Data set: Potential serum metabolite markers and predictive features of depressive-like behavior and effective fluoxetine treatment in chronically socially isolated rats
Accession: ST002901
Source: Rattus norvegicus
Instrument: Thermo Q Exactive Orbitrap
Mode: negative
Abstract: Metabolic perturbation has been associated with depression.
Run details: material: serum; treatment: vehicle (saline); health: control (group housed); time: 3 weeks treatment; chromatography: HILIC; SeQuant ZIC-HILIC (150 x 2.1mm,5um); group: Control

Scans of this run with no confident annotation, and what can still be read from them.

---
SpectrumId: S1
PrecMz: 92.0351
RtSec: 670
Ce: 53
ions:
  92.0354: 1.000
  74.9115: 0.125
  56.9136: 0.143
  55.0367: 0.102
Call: Tentative composition C2H6NO3-.

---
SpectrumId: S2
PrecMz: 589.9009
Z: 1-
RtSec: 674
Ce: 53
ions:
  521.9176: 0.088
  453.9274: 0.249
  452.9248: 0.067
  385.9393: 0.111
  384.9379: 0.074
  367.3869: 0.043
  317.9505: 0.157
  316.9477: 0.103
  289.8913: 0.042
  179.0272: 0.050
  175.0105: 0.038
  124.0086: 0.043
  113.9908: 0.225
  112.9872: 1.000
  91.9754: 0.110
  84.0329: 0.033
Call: Likely inorganic or metal-containing ion.

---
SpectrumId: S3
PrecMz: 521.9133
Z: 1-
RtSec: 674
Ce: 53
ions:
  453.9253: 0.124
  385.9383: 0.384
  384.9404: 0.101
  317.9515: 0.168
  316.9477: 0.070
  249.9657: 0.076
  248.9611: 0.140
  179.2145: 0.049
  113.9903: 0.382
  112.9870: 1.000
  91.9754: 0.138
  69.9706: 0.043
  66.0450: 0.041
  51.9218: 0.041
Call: Likely inorganic or metal-containing ion.

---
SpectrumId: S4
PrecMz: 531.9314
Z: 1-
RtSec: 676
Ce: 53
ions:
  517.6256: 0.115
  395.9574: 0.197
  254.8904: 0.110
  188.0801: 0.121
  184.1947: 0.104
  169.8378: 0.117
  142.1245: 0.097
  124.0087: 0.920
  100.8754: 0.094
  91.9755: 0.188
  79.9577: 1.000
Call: Likely inorganic or metal-containing ion.

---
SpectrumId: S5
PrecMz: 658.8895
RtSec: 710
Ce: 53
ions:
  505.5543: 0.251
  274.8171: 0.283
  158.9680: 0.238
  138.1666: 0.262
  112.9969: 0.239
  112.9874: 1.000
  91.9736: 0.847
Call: Likely inorganic or metal-containing ion.

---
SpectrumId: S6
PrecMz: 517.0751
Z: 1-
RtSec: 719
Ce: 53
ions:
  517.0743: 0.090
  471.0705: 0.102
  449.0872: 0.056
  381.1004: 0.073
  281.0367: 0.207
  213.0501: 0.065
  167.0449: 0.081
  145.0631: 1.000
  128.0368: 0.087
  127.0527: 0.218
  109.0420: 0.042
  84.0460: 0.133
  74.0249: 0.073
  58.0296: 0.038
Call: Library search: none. Formula: undetermined.

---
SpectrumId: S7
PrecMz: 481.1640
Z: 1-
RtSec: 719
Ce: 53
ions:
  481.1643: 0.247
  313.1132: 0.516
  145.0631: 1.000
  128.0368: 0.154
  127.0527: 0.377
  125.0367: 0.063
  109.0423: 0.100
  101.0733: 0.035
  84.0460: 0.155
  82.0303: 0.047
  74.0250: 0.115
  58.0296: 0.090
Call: Probably not a sample metabolite as such: magnesium adduct ion, MgC15H29N4O12-.

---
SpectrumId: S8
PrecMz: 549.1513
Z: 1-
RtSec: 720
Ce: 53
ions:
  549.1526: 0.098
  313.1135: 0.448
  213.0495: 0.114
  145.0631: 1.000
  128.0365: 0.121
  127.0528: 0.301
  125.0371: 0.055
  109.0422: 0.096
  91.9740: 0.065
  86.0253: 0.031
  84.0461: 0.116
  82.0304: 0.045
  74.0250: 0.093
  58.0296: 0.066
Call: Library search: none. Formula: undetermined.

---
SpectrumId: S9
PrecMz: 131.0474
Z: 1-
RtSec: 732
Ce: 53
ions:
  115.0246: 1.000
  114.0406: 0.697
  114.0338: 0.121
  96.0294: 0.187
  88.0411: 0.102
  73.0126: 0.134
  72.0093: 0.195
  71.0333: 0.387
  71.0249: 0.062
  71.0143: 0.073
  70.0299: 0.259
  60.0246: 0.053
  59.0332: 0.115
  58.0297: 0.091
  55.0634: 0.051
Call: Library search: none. Formula: undetermined. Losses from the precursor: HNCO to 88.0411.

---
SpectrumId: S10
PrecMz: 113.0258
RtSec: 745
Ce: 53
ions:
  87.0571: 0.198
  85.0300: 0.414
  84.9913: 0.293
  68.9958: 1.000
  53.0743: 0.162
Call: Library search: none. Formula: undetermined. The spectrum may be mixed.

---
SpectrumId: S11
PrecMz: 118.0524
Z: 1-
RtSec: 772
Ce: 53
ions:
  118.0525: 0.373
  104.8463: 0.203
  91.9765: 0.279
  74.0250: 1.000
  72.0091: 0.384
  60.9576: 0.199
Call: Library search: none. Formula: undetermined.

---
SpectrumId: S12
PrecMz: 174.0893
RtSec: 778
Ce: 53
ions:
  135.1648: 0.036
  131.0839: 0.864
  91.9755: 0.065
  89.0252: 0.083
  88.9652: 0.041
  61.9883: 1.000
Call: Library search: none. Formula: undetermined. Losses from the precursor: HNCO to 131.0839.

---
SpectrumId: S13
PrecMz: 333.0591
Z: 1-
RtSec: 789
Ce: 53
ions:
  333.0597: 0.125  # C9H18O11P- precursor
  317.0948: 0.086
  171.0067: 0.079  # C3H8O6P-
  147.0968: 0.078
  136.0471: 0.075
  83.0738: 0.070
  78.9595: 1.000  # O3P-
Call: C9H18O11P-; most likely C9H19O11P as [M-H]-. No structure assigned. A better scan would help confirm this.

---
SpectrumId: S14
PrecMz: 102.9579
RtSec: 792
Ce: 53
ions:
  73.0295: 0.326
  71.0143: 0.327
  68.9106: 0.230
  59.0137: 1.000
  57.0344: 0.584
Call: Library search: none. Formula: undetermined. The spectrum may be mixed.

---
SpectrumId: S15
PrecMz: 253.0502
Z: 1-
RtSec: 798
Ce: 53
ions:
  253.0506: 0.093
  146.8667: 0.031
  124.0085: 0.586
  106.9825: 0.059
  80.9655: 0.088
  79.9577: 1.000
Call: Probably not a sample metabolite as such: calcium adduct ion, CaC9H13N2O4-.
